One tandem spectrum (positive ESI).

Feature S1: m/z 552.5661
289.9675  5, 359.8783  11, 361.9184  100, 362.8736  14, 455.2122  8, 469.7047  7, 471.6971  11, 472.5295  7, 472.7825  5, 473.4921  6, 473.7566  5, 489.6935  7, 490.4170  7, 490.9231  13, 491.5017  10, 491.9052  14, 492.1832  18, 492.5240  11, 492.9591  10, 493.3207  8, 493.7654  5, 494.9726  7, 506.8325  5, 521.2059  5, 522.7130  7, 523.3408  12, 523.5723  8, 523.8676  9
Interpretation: Likely inorganic or metal-containing ion. Observed at 18.3 min.

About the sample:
Sample origin: Fungi
Acquired on: amaZon X
Preparation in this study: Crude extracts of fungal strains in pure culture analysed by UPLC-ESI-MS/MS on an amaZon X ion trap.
Setting: root endosphere isolate
Material: crude extract of pure fungal culture
Method: UPLC-ESI-MS/MS, amaZon X
Study: Metabolomics-based chemotaxonomy of root endophytic fungi - UPLC-ESI-MS/MS dataset
Accession: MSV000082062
